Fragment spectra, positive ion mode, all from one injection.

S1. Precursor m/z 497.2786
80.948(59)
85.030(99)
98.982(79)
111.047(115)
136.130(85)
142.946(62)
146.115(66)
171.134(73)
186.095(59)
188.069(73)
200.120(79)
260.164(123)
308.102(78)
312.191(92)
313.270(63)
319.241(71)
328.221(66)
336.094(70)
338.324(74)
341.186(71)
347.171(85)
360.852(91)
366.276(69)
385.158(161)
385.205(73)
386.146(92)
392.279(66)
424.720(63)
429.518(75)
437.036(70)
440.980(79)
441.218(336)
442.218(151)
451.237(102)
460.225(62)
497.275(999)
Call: Tentative composition C28H43NaO4P+. This ion alone may not settle the call. Retention time: 491 s.

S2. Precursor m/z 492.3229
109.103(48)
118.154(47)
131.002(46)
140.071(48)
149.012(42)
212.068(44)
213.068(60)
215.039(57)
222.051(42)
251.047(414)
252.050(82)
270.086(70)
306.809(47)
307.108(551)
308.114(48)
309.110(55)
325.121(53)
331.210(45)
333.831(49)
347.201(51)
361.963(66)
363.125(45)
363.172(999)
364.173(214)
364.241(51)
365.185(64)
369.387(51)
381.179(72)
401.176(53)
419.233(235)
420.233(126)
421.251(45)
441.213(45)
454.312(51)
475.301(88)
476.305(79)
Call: [M+NH4]+ of C28H43O4P; best candidate, uncertain: bis(2,4-ditert-butylphenyl) hydrogen phosphate, CC(C)(C)c1ccc(OP(=O)(O)Oc2ccc(C(C)(C)C)cc2C(C)(C)C)c(C(C)(C)C)c1. Retention time: 491 s.
Ranked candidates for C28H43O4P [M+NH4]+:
- bis(2,4-ditert-butylphenyl) hydrogen phosphate, CC(C)(C)c1ccc(OP(=O)(O)Oc2ccc(C(C)(C)C)cc2C(C)(C)C)c(C(C)(C)C)c1 59%
- bis(2,6-ditert-butylphenyl) hydrogen phosphate, CC(C)(C)c1cccc(C(C)(C)C)c1OP(=O)(O)Oc1c(C(C)(C)C)cccc1C(C)(C)C 4%
- bis(3,5-ditert-butylphenyl) hydrogen phosphate, CC(C)(C)c1cc(OP(=O)(O)Oc2cc(C(C)(C)C)cc(C(C)(C)C)c2)cc(C(C)(C)C)c1 3%
- other 34%
Peak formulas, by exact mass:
- 213.068 = C10H14O3P+
- 251.047 = C12H12O4P+
- 307.108 = C16H20O4P+
- 363.172 = C20H28O4P+
- 365.185 = C20H30O4P+
- 419.233 = C24H36O4P+ loss of C4H11N
- 420.233 = C23H35NO4P+ loss of C5H12
- 421.251 = C24H38O4P+ loss of C4H9N
- 475.301 = C28H44O4P+ loss of NH3

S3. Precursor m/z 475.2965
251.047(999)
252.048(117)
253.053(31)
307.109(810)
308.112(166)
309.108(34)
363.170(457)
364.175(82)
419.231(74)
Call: C28H44O4P+; most likely C28H43O4P as [M+H]+. No structure assigned. Likely class: Organic phosphoric acids and derivatives. Retention time: 492 s.
Ranked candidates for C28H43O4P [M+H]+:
- bis(2,4-ditert-butylphenyl) hydrogen phosphate, CC(C)(C)c1ccc(OP(=O)(O)Oc2ccc(C(C)(C)C)cc2C(C)(C)C)c(C(C)(C)C)c1 30%
- bis(2,6-ditert-butylphenyl) hydrogen phosphate, CC(C)(C)c1cccc(C(C)(C)C)c1OP(=O)(O)Oc1c(C(C)(C)C)cccc1C(C)(C)C 7%
- CC(C)(C)CC(C)(C)c1ccc(OP(=O)(O)Oc2ccc(C(C)(C)CC(C)(C)C)cc2)cc1 4%
- bis(3,5-ditert-butylphenyl) hydrogen phosphate, CC(C)(C)c1cc(OP(=O)(O)Oc2cc(C(C)(C)C)cc(C(C)(C)C)c2)cc(C(C)(C)C)c1 3%
- other 56%
Peak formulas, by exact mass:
- 251.047 = C12H12O4P+
- 307.109 = C16H20O4P+
- 363.170 = C20H28O4P+

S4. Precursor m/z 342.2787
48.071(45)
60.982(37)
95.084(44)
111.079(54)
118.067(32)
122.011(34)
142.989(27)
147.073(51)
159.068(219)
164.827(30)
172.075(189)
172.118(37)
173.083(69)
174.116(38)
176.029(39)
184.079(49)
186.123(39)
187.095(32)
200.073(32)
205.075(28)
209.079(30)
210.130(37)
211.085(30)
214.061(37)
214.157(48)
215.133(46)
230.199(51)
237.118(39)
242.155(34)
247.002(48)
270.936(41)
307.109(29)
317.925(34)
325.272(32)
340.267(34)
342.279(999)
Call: Formula: undetermined. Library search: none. Retention time: 498 s.

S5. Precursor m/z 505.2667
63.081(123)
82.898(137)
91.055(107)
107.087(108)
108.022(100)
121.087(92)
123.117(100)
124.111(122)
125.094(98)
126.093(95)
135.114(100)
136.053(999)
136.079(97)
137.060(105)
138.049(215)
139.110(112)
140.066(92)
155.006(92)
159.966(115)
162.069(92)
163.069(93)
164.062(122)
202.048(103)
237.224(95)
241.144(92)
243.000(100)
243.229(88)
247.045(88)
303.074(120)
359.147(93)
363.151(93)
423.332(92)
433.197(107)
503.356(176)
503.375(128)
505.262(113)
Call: Fragments with one fitting formula: 126.093 C7H12NO+, 123.117 C9H15+, 121.087 C5H13O3+, 107.087 C8H11+, 91.055 C7H7+. Formula: undetermined. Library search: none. Retention time: 501 s.

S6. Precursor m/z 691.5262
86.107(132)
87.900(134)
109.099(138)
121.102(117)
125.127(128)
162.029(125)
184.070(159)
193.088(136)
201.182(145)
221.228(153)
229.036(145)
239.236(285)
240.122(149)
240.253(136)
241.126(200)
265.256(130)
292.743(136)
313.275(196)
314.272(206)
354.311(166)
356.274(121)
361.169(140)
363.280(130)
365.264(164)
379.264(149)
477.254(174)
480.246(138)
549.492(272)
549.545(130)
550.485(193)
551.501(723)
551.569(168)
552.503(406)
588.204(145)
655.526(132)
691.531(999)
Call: Tentative composition C38H76O8P+. Retention time: 505 s.

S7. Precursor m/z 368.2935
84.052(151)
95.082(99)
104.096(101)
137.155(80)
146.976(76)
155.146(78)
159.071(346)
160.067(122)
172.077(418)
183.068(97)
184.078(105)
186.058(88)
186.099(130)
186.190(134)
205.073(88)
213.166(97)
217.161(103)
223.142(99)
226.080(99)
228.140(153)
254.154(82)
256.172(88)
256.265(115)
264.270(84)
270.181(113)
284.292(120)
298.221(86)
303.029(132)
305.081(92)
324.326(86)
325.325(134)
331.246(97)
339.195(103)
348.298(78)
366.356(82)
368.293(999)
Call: Tentative composition C25H38NO+. A better scan would help confirm this. Retention time: 507 s.

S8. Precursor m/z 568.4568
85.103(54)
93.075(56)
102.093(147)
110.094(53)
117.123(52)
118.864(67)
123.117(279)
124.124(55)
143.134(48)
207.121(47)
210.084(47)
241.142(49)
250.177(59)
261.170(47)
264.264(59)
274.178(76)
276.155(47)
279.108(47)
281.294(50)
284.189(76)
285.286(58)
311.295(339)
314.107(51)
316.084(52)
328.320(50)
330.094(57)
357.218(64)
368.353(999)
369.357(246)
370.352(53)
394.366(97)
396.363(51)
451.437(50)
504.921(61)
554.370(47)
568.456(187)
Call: Tentative composition C33H62NO6+. A better scan would help confirm this. Retention time: 511 s.
Peak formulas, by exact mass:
- 102.093 = C5H12NO+
- 123.117 = C9H15+
- 207.121 = C9H19O5+
- 241.142 = C13H21O4+
- 261.170 = C13H25O5+
- 274.178 = C17H24NO2+
- 311.295 = C20H39O2+
- 328.320 = C20H42NO2+
- 368.353 = C23H46NO2+
- 394.366 = C25H48NO2+
- 568.456 = C33H62NO6+ (precursor)

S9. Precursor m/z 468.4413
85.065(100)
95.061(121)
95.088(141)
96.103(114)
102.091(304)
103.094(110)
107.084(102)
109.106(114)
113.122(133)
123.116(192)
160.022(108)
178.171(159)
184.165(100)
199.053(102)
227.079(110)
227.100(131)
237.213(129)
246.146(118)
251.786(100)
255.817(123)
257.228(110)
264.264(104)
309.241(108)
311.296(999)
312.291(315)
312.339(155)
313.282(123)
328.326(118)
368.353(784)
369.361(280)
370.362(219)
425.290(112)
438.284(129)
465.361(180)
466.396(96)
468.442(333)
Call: Tentative composition C29H58NO3+. Retention time: 512 s.
Ranked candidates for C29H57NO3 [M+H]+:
- CCCCCCCCCCCCCCCCCC(=O)OCCN1C(C)(C)CC(O)CC1(C)C 10%
- other 90%
Peak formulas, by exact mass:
- 85.065 = C5H9O+
- 102.091 = C5H12NO+
- 107.084 = C8H11+
- 123.116 = C9H15+
- 257.228 = C19H29+
- 311.296 = C20H39O2+
- 312.291 = C19H38NO2+
- 368.353 = C23H46NO2+
- 468.442 = C29H58NO3+ (precursor)

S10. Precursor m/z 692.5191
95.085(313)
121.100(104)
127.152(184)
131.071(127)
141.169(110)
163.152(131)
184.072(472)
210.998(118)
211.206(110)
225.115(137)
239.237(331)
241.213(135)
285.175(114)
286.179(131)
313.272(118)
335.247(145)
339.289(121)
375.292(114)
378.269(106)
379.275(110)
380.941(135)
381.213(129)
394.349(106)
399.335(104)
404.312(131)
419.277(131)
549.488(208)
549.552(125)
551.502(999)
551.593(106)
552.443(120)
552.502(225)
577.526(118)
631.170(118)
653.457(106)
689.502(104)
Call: Tentative composition C37H75NO8P+. Retention time: 529 s.
Peak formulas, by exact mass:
- 95.085 = C7H11+
- 131.071 = C6H11O3+
- 184.072 = C5H15NO4P+
- 211.206 = C14H27O+
- 239.237 = C16H31O+
- 313.272 = C19H37O3+
- 339.289 = C21H39O3+
- 549.488 = C35H65O4+
- 551.502 = C35H67O4+

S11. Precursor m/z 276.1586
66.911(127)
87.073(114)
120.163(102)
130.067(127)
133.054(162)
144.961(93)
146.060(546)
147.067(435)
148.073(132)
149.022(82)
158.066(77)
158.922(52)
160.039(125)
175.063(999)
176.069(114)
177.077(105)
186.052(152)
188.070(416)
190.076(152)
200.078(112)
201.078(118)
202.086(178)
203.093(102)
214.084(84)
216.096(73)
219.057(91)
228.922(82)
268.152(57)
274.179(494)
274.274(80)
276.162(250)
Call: C16H22NO3+; most likely C16H21NO3 as [M+H]+. No structure assigned. Retention time: 531 s.
Ranked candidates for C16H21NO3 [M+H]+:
- 3-hydroxy-2-(7-hydroxyheptyl)-1H-quinolin-4-one, OCCCCCCCc1nc2ccccc2c(O)c1O (in silico) 11%
- other 89%
Peak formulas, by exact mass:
- 146.060 = C9H8NO+
- 149.022 = C8H5O3+
- 160.039 = C9H6NO2+
- 176.069 = C10H10NO2+
- 188.070 = C11H10NO2+ loss of C5H12O
- 202.086 = C12H12NO2+ loss of C4H10O
- 276.162 = C16H22NO3+ (precursor)

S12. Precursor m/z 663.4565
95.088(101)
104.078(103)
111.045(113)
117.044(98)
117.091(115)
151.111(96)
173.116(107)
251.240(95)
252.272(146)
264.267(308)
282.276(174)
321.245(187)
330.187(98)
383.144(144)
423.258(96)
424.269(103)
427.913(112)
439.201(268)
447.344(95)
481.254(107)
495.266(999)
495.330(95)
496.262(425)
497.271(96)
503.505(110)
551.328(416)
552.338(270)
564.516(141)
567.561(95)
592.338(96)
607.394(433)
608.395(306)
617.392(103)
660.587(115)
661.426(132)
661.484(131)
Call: C42H64O4P+; most likely C42H63O4P as [M+H]+. No structure assigned. Retention time: 538 s.
Ranked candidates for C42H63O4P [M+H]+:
- Tris(2,4-di-tert-butylphenyl)phosphate, CC(C)(C)c1ccc(OP(=O)(Oc2ccc(C(C)(C)C)cc2C(C)(C)C)Oc2ccc(C(C)(C)C)cc2C(C)(C)C)c(C(C)(C)C)c1 21%
- tris(2,6-ditert-butylphenyl) phosphate, CC(C)(C)c1cccc(C(C)(C)C)c1OP(=O)(Oc1c(C(C)(C)C)cccc1C(C)(C)C)Oc1c(C(C)(C)C)cccc1C(C)(C)C 4%
- other 75%
Peak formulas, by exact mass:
- 151.111 = C10H15O+
- 383.144 = C22H24O4P+
- 439.201 = C26H32O4P+
- 481.254 = C29H38O4P+
- 495.266 = C30H40O4P+
- 551.328 = C34H48O4P+
- 607.394 = C38H56O4P+ loss of C4H8

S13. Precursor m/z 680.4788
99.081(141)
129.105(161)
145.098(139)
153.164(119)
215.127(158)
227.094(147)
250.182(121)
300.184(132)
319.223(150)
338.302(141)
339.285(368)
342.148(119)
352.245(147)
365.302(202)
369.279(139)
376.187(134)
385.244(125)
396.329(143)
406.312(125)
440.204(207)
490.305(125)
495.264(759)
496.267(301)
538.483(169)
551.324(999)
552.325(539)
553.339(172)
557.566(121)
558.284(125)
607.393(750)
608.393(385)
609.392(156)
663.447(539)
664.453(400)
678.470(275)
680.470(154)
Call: Tentative composition C42H67NO4P+. Retention time: 540 s.

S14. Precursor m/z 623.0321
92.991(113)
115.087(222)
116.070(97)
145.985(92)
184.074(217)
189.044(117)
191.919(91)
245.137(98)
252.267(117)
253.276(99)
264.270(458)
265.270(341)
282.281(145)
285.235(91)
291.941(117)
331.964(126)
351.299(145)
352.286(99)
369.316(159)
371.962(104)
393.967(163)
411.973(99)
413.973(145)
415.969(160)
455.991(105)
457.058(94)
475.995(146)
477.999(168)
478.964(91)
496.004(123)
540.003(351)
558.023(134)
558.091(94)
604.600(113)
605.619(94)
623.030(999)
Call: Fragments with one fitting formula: 116.070 C5H10NO2+, 115.087 C5H11N2O+. Formula: undetermined. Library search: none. Retention time: 545 s.

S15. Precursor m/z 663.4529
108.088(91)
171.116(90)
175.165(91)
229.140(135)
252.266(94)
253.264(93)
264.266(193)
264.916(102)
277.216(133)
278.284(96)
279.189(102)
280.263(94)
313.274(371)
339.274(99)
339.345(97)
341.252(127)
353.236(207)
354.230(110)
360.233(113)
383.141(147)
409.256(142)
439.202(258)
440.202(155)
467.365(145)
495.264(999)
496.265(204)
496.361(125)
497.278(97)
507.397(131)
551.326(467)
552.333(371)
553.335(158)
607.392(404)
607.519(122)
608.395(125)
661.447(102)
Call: C42H64O4P+; most likely C42H63O4P as [M+H]+. No structure assigned. Retention time: 569 s.
Ranked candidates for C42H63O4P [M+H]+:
- Tris(2,4-di-tert-butylphenyl)phosphate, CC(C)(C)c1ccc(OP(=O)(Oc2ccc(C(C)(C)C)cc2C(C)(C)C)Oc2ccc(C(C)(C)C)cc2C(C)(C)C)c(C(C)(C)C)c1 21%
- tris(2,6-ditert-butylphenyl) phosphate, CC(C)(C)c1cccc(C(C)(C)C)c1OP(=O)(Oc1c(C(C)(C)C)cccc1C(C)(C)C)Oc1c(C(C)(C)C)cccc1C(C)(C)C 6%
- other 73%
Peak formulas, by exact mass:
- 171.116 = C13H15+
- 383.141 = C22H24O4P+
- 439.202 = C26H32O4P+
- 495.264 = C30H40O4P+
- 497.278 = C30H42O4P+
- 551.326 = C34H48O4P+
- 607.392 = C38H56O4P+ loss of C4H8

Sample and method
Species named by the depositors: Homo sapiens
MS platform: maXis
Preparation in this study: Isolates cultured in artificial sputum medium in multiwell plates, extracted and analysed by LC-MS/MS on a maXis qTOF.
Material: culture
Medium: artificial sputum medium
Project: CF Strains ASM Media
